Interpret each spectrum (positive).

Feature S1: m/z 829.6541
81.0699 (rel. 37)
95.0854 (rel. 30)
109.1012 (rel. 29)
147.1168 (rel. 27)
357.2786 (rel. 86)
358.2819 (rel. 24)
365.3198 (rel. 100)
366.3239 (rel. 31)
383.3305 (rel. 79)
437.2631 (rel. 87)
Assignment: Low-mass fragments fit 147.1168 C11H15+, 109.1012 C8H13+, 95.0854 C7H11+, 81.0699 C6H9+. It comes off at 5.0 min.

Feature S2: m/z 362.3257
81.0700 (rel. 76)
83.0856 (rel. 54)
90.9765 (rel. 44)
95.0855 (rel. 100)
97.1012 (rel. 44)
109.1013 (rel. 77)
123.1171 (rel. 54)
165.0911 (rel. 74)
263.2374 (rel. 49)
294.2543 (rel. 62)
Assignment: Ion formula probably C20H44NO4+. Another ion of the same compound would help confirm this. It comes off at 5.0 min.
Peaks: 263.2374 C18H31O+ (C2H13NO3 lost); 123.1171 C9H15+; 109.1013 C8H13+; 97.1012 C7H13+; 95.0855 C7H11+; 83.0856 C6H11+; 81.0700 C6H9+

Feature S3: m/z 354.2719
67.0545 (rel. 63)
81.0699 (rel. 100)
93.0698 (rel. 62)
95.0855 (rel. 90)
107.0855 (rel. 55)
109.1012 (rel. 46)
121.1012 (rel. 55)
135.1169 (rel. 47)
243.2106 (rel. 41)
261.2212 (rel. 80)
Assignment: A weak lead: MG 18:3, C21H36O4, [M+H]+. The selected precursor is its M+1 isotope peak. It comes off at 5.1 min.

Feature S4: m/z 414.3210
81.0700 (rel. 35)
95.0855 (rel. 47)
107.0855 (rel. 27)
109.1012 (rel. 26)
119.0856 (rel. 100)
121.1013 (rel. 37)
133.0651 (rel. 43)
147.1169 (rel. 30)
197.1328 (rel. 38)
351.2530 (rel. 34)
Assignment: Ion formula probably C23H44NO5+. It comes off at 5.1 min.
Peaks: 351.2530 C21H35O4+ (C2H9NO lost); 197.1328 C15H17+; 147.1169 C11H15+; 133.0651 C9H9O+; 121.1013 C9H13+; 119.0856 C9H11+; 109.1012 C8H13+; 107.0855 C8H11+; 95.0855 C7H11+; 81.0700 C6H9+

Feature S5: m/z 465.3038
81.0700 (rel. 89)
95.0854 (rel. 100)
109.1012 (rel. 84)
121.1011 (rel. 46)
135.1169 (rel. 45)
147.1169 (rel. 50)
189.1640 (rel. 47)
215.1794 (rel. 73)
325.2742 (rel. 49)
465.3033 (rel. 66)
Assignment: Likely formula C27H48O6S ([M+H-2H2O]+, ion C27H45O4S+). Likely class: Steroids and steroid derivatives. It comes off at 5.2 min.
Structure candidates, most likely first: CC(CCCC(C)C1CCC2C3C(O)CC4CC(O)CCC4(C)C3CCC12C)COS(=O)(=O)O as [M+H-2H2O]+ (in silico) 0.10; CC(C)=CCCC(C)C1CCC2C3CC=C4CC(OS(=O)(=O)O)CCC4(C)C3CCC12C as [M+H]+ 0.07; CC(C)C(CCC(C)C1CCC2C3C(O)CC4CC(O)CCC4(C)C3CCC12C)OS(=O)(=O)O as [M+H-2H2O]+ 0.05; not listed 0.78
Peaks: 465.3033 C27H45O4S+ (precursor); 325.2742 C20H37O3+; 215.1794 C16H23+; 189.1640 C14H21+; 147.1169 C11H15+; 135.1169 C10H15+; 121.1011 C9H13+; 109.1012 C8H13+; 95.0854 C7H11+; 81.0700 C6H9+

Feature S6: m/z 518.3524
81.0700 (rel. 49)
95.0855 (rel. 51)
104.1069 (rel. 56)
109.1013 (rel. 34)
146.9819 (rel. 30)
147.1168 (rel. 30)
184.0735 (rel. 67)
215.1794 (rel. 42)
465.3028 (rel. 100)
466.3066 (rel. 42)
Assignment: Low-mass fragments fit 147.1168 C11H15+, 109.1013 C8H13+, 104.1069 C5H14NO+, 95.0855 C7H11+, 81.0700 C6H9+. Often a marker: 104.1069 (choline); isomers are possible. It comes off at 5.2 min.

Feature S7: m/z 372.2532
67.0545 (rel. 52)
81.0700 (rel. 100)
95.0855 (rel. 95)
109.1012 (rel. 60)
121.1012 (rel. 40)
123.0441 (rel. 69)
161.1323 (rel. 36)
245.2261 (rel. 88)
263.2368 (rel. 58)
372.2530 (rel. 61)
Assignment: Ion formula probably C23H34NO3+. It comes off at 5.2 min.
Peaks: 372.2530 C23H34NO3+ (precursor); 263.2368 C18H31O+; 245.2261 C18H29+; 161.1323 C12H17+; 123.0441 C7H7O2+; 121.1012 C9H13+; 109.1012 C8H13+; 95.0855 C7H11+; 81.0700 C6H9+; 67.0545 C5H7+

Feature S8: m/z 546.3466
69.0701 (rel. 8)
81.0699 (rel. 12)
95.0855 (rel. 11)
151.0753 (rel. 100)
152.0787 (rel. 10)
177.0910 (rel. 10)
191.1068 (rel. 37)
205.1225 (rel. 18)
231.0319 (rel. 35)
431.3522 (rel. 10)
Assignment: Ion formula probably C28H52NO7S+. It comes off at 5.2 min.
Peaks: 231.0319 C9H11O5S+; 205.1225 C13H17O2+; 191.1068 C12H15O2+; 177.0910 C11H13O2+; 151.0753 C9H11O2+; 95.0855 C7H11+; 81.0699 C6H9+; 69.0701 C5H9+

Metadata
Sample origin: Homo sapiens
MS platform: Q Exactive
Material: stool
Clinical group: schizophrenia
Method: positive mode, Q Exactive
Data set: Schizophrenia and aging study
